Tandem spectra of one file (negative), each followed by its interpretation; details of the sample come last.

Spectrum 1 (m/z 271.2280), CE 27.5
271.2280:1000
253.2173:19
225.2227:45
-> Ion formula C16H31O3-; adduct and structure open. Class: Fatty Acyls.
Annotated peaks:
  271.2280 = C16H31O3- (precursor)
  253.2173 = C16H29O2-
  225.2227 = C15H29O-

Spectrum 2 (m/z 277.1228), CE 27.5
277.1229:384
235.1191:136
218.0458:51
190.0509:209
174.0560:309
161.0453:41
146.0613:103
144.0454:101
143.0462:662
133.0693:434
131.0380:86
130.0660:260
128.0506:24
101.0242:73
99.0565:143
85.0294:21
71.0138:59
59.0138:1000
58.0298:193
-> Tentative formulas, best first: C11H21N2O4S-, score 0.52. Assuming C11H21N2O4S-: peaks explained: 146.0613 C9H8NO-, 144.0454 C9H6NO-, 143.0462 C5H7N2O3-, 133.0693 C6H13OS-, 130.0660 C9H8N-, 101.0242 C4H5O3-, 99.0565 C4H7N2O-, 71.0138 C3H3O2-, 59.0138 C2H3O2-, 58.0298 C2H4NO-.

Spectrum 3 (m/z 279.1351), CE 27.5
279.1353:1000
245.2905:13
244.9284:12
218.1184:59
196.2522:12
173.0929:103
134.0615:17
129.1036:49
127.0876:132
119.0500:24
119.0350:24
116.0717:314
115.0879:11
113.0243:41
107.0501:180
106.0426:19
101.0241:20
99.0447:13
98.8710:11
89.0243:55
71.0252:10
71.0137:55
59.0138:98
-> Likely Tyrosyl-Valine, CC(C)C(NC(=O)C(N)Cc1ccc(O)cc1)C(=O)O or a close isomer (C14H20N2O4, [M-H]-). Class: Carboxylic acids and derivatives.
Annotated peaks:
  279.1353 = C14H19N2O4- (precursor)
  218.1184 = C13H16NO2-
  173.0929 = C7H13N2O3-
  134.0615 = C8H8NO-
  129.1036 = C6H13N2O-
  127.0876 = C6H11N2O-
  119.0500 = C8H7O-
  119.0350 = C4H7O4-
  116.0717 = C5H10NO2-
  113.0243 = C5H5O3-
  107.0501 = C7H7O-
  101.0241 = C4H5O3-
  99.0447 = C5H7O2-
  89.0243 = C3H5O3-
  71.0137 = C3H3O2-
  59.0138 = C2H3O2-
Chance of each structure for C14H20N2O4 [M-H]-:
  Tyrosyl-Valine, CC(C)C(NC(=O)C(N)Cc1ccc(O)cc1)C(=O)O, p=0.79
  other, p=0.21

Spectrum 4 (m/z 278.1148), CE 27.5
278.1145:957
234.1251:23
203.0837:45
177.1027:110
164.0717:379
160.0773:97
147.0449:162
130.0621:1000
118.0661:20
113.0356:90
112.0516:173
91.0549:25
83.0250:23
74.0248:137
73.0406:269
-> [M-H]- of C13H17N3O4; a weak lead is Gly-Gly-Phe, NCC(=O)NCC(=O)NC(Cc1ccccc1)C(=O)O or something close to it. Class: Carboxylic acids and derivatives.
Annotated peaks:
  278.1145 = C13H16N3O4- (precursor)
  203.0837 = C11H11N2O2-
  177.1027 = C10H13N2O-
  164.0717 = C9H10NO2-
  160.0773 = C10H10NO-
  147.0449 = C9H7O2-
  130.0621 = C4H8N3O2-
  113.0356 = C4H5N2O2-
  112.0516 = C4H6N3O-
  74.0248 = C2H4NO2-
  73.0406 = C2H5N2O-
Chance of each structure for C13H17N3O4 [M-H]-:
  Gly-Gly-Phe, NCC(=O)NCC(=O)NC(Cc1ccccc1)C(=O)O, p=0.62
  other, p=0.38

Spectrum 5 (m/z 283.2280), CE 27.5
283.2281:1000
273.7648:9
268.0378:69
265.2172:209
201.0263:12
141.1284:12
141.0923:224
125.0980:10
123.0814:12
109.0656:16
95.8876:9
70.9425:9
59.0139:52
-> A weak lead: FA 17:1;O, C17H32O3, [M-H]-.
Annotated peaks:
  283.2281 = C17H31O3- (precursor)
  265.2172 = C17H29O2-
  141.1284 = C9H17O-
  141.0923 = C8H13O2-
  125.0980 = C8H13O-
  123.0814 = C8H11O-
  109.0656 = C7H9O-
  59.0139 = C2H3O2-

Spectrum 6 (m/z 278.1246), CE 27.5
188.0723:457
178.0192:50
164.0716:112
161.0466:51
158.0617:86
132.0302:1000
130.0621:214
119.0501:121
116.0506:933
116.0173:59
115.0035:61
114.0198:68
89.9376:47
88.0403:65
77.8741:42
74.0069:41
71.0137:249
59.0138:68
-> Ion formula probably C11H20NO7-.
Annotated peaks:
  188.0723 = C11H10NO2-
  164.0716 = C9H10NO2-
  161.0466 = C6H9O5-
  158.0617 = C10H8NO-
  132.0302 = C4H6NO4-
  119.0501 = C8H7O-
  116.0506 = C8H6N-
  115.0035 = C4H3O4-
  114.0198 = C4H4NO3-
  88.0403 = C3H6NO2-
  71.0137 = C3H3O2-
  59.0138 = C2H3O2-
Chance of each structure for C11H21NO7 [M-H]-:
  CCC(CO)OC(COC(=O)NCCC(=O)O)OC, p=0.17
  CCC(COC(=O)NCCC(=O)O)OC(CO)OC, p=0.05
  other, p=0.78

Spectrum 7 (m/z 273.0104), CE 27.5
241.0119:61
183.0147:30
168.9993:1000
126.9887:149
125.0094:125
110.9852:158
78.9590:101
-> Tentative formulas, best first: C10H10ClN2O3S-, score 0.17.

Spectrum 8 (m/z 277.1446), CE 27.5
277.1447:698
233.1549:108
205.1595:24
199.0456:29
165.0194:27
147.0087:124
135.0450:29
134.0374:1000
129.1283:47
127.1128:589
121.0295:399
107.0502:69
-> [M-H]- of C16H22O4; best candidate, uncertain: MEHP, CCCCC(CC)COC(=O)c1ccccc1C(=O)O. Class: Benzene and substituted derivatives.
Annotated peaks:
  277.1447 = C16H21O4- (precursor)
  233.1549 = C15H21O2-
  134.0374 = C8H6O2-•
  129.1283 = C8H17O-
  127.1128 = C8H15O-
  121.0295 = C7H5O2-
  107.0502 = C7H7O-
Chance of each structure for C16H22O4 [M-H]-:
  MEHP, CCCCC(CC)COC(=O)c1ccccc1C(=O)O, p=0.50
  Octyl hydrogen phthalate, CCCCCCCCOC(=O)c1ccccc1C(=O)O, p=0.11
  other, p=0.39

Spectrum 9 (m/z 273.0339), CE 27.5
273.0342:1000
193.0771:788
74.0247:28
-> Likely Ensulizole, O=S(=O)(O)c1ccc2nc(-c3ccccc3)[nH]c2c1 (C13H10N2O3S, [M-H]-). Class: Benzimidazoles.
Annotated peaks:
  273.0342 = C13H9N2O3S- (precursor)
  193.0771 = C13H9N2- (*c1ccc2nc(-c3ccccc3)[nH]c2c1)
Chance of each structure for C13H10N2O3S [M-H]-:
  Ensulizole, O=S(=O)(O)c1ccc2nc(-c3ccccc3)[nH]c2c1, p=0.76
  4-phenyl-1H-benzimidazole-2-sulfonic acid, O=S(=O)(O)c1nc2c(-c3ccccc3)cccc2[nH]1, p=0.06
  2-phenylbenzimidazole-1-sulfonic acid, O=S(=O)(O)n1c(-c2ccccc2)nc2ccccc21, p=0.03
  other, p=0.15

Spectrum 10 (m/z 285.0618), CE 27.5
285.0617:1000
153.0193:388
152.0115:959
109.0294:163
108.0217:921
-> [M-H]- of C12H14O8; a weak lead is O=C(O)c1cc(OC2OCC(O)C(O)C2O)ccc1O or something close to it. Class: Organooxygen compounds.
Annotated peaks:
  285.0617 = C12H13O8- (precursor)
  153.0193 = C7H5O4-
  152.0115 = C7H4O4-•
  109.0294 = C6H5O2-
  108.0217 = C6H4O2-•
Chance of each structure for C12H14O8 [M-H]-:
  O=C(O)c1cc(OC2OCC(O)C(O)C2O)ccc1O, p=0.41
  2,3-dihydroxybenzoic acid, O=C(O)c1cccc(OC2OCC(O)C(O)C2O)c1O, p=0.04
  other, p=0.55

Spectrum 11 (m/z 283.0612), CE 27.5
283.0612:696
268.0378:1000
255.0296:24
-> [M-H]- of C16H12O5; a weak lead is biochanin A, COc1ccc(-c2coc3cc(O)cc(O)c3c2=O)cc1 or something close to it.
Annotated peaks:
  283.0612 = C16H11O5- (precursor)
  268.0378 = C15H8O5-•
Chance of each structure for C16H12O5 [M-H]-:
  Acacetin, COc1ccc(-c2cc(=O)c3c(O)cc(O)cc3o2)cc1, p=0.30
  biochanin A, COc1ccc(-c2coc3cc(O)cc(O)c3c2=O)cc1, p=0.12
  Prunetin, COc1cc(O)c2c(=O)c(-c3ccc(O)cc3)coc2c1, p=0.08
  Genkwanin, COc1cc(O)c2c(=O)cc(-c3ccc(O)cc3)oc2c1, p=0.06
  other, p=0.44

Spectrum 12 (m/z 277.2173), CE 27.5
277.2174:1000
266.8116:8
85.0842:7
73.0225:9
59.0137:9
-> Ion formula C18H29O2-; adduct and structure open.

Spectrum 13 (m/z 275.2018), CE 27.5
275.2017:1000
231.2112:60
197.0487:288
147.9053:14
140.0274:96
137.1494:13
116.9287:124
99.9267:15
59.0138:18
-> Ion formula C18H27O2-; adduct and structure open.

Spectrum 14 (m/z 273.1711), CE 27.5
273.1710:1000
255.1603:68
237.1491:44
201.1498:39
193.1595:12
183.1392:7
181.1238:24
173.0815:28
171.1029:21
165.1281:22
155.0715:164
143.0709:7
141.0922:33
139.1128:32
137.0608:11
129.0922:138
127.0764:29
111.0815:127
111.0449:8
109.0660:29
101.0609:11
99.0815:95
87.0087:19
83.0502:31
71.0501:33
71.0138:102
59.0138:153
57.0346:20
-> A weak lead: FA 14:1;O3, C14H26O5, [M-H]-.
Annotated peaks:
  273.1710 = C14H25O5- (precursor)
  255.1603 = C14H23O4-
  237.1491 = C14H21O3-
  201.1498 = C11H21O3-
  193.1595 = C13H21O-
  183.1392 = C11H19O2-
  181.1238 = C11H17O2-
  173.0815 = C8H13O4-
  171.1029 = C9H15O3-
  165.1281 = C11H17O-
  155.0715 = C8H11O3-
  143.0709 = C7H11O3-
  141.0922 = C8H13O2-
  139.1128 = C9H15O-
  137.0608 = C8H9O2-
  129.0922 = C7H13O2-
  127.0764 = C7H11O2-
  111.0815 = C7H11O-
  111.0449 = C6H7O2-
  109.0660 = C7H9O-
  101.0609 = C5H9O2-
  99.0815 = C6H11O-
  87.0087 = C3H3O3-
  83.0502 = C5H7O-
  71.0501 = C4H7O-
  71.0138 = C3H3O2-
  59.0138 = C2H3O2-
  57.0346 = C3H5O-

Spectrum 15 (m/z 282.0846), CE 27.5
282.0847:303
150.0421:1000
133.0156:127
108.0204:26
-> Likely Guanosine, Nc1nc2c(ncn2C2OC(CO)C(O)C2O)c(=O)[nH]1 or a close isomer (C10H13N5O5, [M-H]-).
Annotated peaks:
  282.0847 = C10H12N5O5- (precursor)
  150.0421 = C5H4N5O-
Chance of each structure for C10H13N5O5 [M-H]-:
  Guanosine, Nc1nc2c(ncn2C2OC(CO)C(O)C2O)c(=O)[nH]1, p=0.26
  Nc1nc2c(ncn2C2(O)COC(CO)C2O)c(=O)[nH]1, p=0.04
  other, p=0.70

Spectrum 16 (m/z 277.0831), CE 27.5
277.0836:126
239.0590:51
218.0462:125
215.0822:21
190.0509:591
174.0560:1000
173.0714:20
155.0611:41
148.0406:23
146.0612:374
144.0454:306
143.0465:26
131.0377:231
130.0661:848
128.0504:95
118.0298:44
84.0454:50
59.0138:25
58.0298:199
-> Ion C13H13N2O5-, likely [M-H]- of C13H14N2O5; structure open.
Annotated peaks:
  277.0836 = C13H13N2O5- (precursor)
  218.0462 = C11H8NO4-
  190.0509 = C10H8NO3-
  174.0560 = C10H8NO2-
  155.0611 = C10H7N2-
  146.0612 = C9H8NO-
  144.0454 = C9H6NO-
  131.0377 = C8H5NO-•
  130.0661 = C9H8N-
  128.0504 = C9H6N-
  118.0298 = C7H4NO-
  84.0454 = C4H6NO-
  58.0298 = C2H4NO-
Chance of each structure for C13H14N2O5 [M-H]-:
  2-acetamido-4-(2-formamidophenyl)-4-oxobutanoic acid, CC(=O)NC(CC(=O)c1ccccc1NC=O)C(=O)O (in silico), p=0.05
  CC(=O)NC(CC1(O)C(=O)Nc2ccccc21)C(=O)O (in silico), p=0.04
  CC(=O)N1C(C(=O)O)CC2(O)c3ccccc3NC12O, p=0.03
  other, p=0.88

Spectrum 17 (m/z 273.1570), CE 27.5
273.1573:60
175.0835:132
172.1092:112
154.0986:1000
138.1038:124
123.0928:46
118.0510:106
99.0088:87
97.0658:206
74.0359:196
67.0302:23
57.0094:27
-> Ion C11H21N4O4-, likely [M-H]- of C11H22N4O4; structure open.
Annotated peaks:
  273.1573 = C11H21N4O4- (precursor)
  175.0835 = C5H11N4O3-
  172.1092 = C7H14N3O2-
  154.0986 = C7H12N3O-
  138.1038 = C7H12N3-
  123.0928 = C7H11N2-
  118.0510 = C4H8NO3-
  99.0088 = C4H3O3-
  97.0658 = C6H9O-
Chance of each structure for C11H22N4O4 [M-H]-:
  CC(O)C(NC(=O)CCCCCNC(=N)N)C(=O)O (in silico), p=0.04
  CC(C)C(NC(=O)CNC(=O)C(N)C(C)O)C(N)=O (in silico), p=0.04
  CCCNC(=O)CNC(=O)CNC(=O)C(N)C(C)O, p=0.03
  other, p=0.89

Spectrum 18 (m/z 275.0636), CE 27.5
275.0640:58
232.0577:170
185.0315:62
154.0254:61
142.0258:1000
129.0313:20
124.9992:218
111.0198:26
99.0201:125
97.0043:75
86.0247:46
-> Tentative formulas, best first: C8H11N4O7-, score 0.49. Precursor loses HNCO to 232.0577. By mass alone: 99.0201 C3H3N2O2-.

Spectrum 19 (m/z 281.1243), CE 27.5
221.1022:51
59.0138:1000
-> Ion C11H21O8-, likely [M+CH3COO]- of C9H18O6; structure open.
Annotated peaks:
  59.0138 = C2H3O2-
Chance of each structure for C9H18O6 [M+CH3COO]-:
  2-(hydroxymethyl)-6-propan-2-yloxyoxane-3,4,5-triol, CC(C)OC1OC(CO)C(O)C(O)C1O, p=0.11
  2,5-bis(hydroxymethyl)-2-propan-2-yloxyoxolane-3,4-diol, CC(C)OC1(CO)OC(CO)C(O)C1O, p=0.04
  other, p=0.85

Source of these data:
Organism listed for the study: Astragalus membranaceus
MS platform: Q Exactive
Data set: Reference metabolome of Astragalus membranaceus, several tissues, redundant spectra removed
